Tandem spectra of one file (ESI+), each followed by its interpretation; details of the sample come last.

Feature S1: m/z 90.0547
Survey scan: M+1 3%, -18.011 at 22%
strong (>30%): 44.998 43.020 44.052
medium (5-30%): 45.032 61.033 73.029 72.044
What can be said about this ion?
The ion is C3H8NO2+. RT 353 s.

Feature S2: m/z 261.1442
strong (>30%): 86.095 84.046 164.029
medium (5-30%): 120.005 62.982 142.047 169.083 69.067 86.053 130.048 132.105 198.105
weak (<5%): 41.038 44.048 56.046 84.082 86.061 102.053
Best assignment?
The ion is C11H21N2O5+. Much of the strong signal is not assigned to this ion. RT 353 s.

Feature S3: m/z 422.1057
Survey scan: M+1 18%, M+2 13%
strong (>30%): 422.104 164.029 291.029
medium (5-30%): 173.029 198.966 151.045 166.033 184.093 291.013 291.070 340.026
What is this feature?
Ion formula probably C14H25KNO11+. This ion alone may not settle the call. RT 350 s.

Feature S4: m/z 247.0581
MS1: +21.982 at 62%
strong (>30%): 98.984 [H4O4P+]
medium (5-30%): 57.034 [C3H5O+] 124.087 80.978
weak (<5%): 70.066 75.042 45.032 99.970 116.070 125.044 175.120 183.080 188.092 201.102
Best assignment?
Tentatively glycero-3-phospho-(1'-glycerol), O=P(O)(OCC(O)CO)OCC(O)CO (C6H15O8P, [M+H]+). Estimated probability 0.66. RT 352 s.
Candidates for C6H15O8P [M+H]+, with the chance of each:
  glycero-3-phospho-(1'-glycerol), O=P(O)(OCC(O)CO)OCC(O)CO 66%
  O=P(O)(OCC(O)CO)OC(CO)CO 4%
  none of these 30%

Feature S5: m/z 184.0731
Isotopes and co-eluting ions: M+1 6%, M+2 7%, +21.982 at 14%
strong (>30%): 86.099 124.999 [C2H6O4P+ (C3H9N lost)] 98.983 [H4O4P+ (C5H11N lost)] 71.070
medium (5-30%): 45.036 60.080 [C3H10N+] 56.046 83.055 166.064 [C5H13NO3P+ (H2O lost)] 44.051 80.971 84.082 [C5H10N+ (H5O4P lost)] 104.104 184.076
weak (<5%): 58.062
Best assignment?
The ion is C5H15NO4P+. A better scan would help confirm this. Estimated probability 0.98. RT 353 s.

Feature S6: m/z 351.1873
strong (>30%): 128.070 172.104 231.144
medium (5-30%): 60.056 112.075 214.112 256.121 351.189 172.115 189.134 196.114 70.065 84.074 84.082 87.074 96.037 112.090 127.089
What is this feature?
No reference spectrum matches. No confident formula. Precursor loses C6H10O5 to 189.134. Low-mass fragments fit 84.082 C5H10N+, 70.065 C4H8N+. RT 354 s.

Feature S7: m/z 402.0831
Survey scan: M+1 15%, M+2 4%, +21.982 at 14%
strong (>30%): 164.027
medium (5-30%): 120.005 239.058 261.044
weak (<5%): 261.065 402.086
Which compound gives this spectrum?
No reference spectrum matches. Candidate ion formulas, none certain: C19H16NO9+ (score 0.23, explains 100%); C16H20NO9S+ (score 0.15, explains 100%). RT 351 s.

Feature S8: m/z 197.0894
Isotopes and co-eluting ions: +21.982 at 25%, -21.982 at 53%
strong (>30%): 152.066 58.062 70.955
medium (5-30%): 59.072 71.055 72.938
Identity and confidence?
The ion is C7H14N2NaO3+. This ion alone may not settle the call. Much of the strong signal is not assigned to this ion. RT 349 s.

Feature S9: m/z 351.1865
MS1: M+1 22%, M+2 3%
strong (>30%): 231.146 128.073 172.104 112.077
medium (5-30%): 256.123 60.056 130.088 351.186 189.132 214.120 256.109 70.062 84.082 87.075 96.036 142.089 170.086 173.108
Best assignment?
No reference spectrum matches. No confident formula. Precursor loses C6H10O5 to 189.132. Low-mass fragments fit 130.088 C6H12NO2+, 112.077 C6H10NO+, 84.082 C5H10N+. RT 355 s.

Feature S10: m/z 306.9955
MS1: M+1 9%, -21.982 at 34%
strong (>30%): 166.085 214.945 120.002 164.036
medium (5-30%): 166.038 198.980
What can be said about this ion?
The ion is C6H14KNaO8P+. This ion alone may not settle the call. RT 349 s.

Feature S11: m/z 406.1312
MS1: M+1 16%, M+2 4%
strong (>30%): 406.134 [C14H25NNaO11+ (precursor)]
medium (5-30%): 388.126 244.077 [C8H15NNaO6+] 305.097
weak (<5%): 305.070 203.056 [C8H11O6+] 226.060 120.003 166.054 173.023 179.998 203.068 208.048 244.063 245.066 [C10H13O7+] 328.094 346.143
Annotation?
The ion is C14H25NNaO11+. A better scan would help confirm this. Estimated probability 0.92. RT 350 s.

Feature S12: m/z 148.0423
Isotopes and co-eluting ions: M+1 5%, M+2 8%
strong (>30%): 74.007 [C2H4NS+ (C3H6O2 lost)]
medium (5-30%): 83.059 46.993 56.051 [C3H6N+ (C2H4O2S lost)] 44.979 [CHS+] 66.036 88.015 102.004
weak (<5%): 88.026 120.009
Which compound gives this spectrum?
Ion formula probably C5H10NO2S+. The call may need more than this one scan. Estimated probability 0.79. RT 349 s.

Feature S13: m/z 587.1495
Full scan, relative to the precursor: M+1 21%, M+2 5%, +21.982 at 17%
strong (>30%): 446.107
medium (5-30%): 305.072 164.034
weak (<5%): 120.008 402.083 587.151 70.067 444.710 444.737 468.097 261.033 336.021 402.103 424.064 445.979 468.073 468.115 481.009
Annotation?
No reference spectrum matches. Candidate ion formulas, none certain: C27H27N2O13+ (score 0.11, explains 82%). RT 350 s.

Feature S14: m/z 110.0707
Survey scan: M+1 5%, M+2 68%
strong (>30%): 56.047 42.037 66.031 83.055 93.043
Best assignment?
Likely formula C5H7N3 ([M+H]+, ion C5H8N3+). Much of the strong signal is not assigned to this ion. RT 351 s.

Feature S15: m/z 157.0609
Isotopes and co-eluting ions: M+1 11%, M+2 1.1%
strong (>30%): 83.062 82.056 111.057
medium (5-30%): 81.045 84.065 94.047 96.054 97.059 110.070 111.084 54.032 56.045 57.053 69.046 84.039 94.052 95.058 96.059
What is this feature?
Ion formula probably C6H9N2O3+. The call may need more than this one scan. RT 350 s.

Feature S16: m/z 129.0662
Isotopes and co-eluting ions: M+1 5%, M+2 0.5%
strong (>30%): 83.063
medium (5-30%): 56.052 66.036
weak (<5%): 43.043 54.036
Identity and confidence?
The ion is C5H9N2O2+. A better scan would help confirm this. RT 349 s.

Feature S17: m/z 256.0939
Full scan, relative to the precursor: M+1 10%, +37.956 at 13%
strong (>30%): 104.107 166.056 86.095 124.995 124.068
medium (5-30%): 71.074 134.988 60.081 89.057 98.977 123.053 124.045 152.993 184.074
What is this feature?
Ion formula probably C8H19NO6P+. RT 351 s.

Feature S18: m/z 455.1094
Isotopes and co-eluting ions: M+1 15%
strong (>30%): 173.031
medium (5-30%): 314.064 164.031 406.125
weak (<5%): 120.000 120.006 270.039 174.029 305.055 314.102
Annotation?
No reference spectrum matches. Candidate ion formulas, none certain: C20H24O10P+ (score 0.59, explains 94%). If right, neutral C20H23O10P, [M+H]+. RT 350 s.

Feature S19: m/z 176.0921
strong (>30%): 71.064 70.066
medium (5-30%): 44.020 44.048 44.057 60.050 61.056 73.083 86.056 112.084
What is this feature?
Ion formula probably C7H14NO4+. A better scan would help confirm this. Much of the strong signal is not assigned to this ion. RT 352 s.

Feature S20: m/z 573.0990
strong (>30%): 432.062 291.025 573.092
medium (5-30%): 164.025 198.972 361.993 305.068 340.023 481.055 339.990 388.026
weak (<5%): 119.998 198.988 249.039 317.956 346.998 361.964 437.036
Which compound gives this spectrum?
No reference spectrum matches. Candidate ion formulas, none certain: C23H26O15P+ (score 0.12, explains 100%). RT 347 s.

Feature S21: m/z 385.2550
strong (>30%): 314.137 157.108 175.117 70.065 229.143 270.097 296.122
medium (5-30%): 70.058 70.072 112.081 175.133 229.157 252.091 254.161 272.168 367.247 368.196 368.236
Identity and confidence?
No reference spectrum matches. No confident formula. Low-mass fragments fit 70.065 C4H8N+. Often a marker: 70.065 (proline immonium); isomers are possible. The spectrum may be mixed. RT 354 s.

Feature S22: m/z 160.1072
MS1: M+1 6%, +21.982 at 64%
strong (>30%): 100.076 [C5H10NO+ (CH4N2O lost)] 62.984 83.048
medium (5-30%): 55.055 [C4H7+] 72.081 [C4H10N+ (C2H4N2O2 lost)] 82.059
What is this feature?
Likely formula C6H13N3O2 ([M+H]+, ion C6H14N3O2+). A better scan would help confirm this. Estimated probability 0.90. RT 356 s.
Candidates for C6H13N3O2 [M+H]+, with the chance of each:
  delta-guanidinovaleric acid, N=C(N)NCCCCC(=O)O 27%
  none of these 73%

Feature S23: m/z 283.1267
strong (>30%): 141.989 120.003 117.992
medium (5-30%): 112.959 112.967 152.031 [C5H7NNaO3+] 154.083 [C6H13NNaO2+] 164.020 170.044 170.058
What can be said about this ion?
Likely gamma-Glutamylleucine, CC(C)CC(NC(=O)CCC(N)C(=O)O)C(=O)O or a close isomer (C11H20N2O5, [M+Na]+). Class: Carboxylic acids and derivatives. This ion alone may not settle the call. Estimated probability 0.83. RT 353 s.

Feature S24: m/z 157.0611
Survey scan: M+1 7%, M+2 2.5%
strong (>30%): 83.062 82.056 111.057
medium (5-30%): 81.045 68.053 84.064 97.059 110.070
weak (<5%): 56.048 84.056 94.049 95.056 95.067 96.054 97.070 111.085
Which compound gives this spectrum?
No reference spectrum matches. No confident formula. Precursor loses C2H2O3 to 83.062. Low-mass fragments fit 83.062 C4H7N2+, 81.045 C4H5N2+. RT 356 s.

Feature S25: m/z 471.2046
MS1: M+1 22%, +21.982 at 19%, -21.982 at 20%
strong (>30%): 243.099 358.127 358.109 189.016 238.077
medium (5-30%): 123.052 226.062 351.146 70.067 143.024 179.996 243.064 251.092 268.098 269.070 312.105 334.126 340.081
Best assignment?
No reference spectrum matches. Candidate ion formulas, none certain: C24H31N4O4S+ (score 0.42, explains 85%). RT 353 s.

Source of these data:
Source: Homo sapiens
Mass spectrometer: ABI Sciex 6600 TripleTOF
Study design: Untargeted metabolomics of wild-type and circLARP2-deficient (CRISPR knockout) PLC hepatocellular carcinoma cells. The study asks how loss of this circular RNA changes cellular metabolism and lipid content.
Genotype: circLARP2 knockout
Material: Cultured cells
Strain: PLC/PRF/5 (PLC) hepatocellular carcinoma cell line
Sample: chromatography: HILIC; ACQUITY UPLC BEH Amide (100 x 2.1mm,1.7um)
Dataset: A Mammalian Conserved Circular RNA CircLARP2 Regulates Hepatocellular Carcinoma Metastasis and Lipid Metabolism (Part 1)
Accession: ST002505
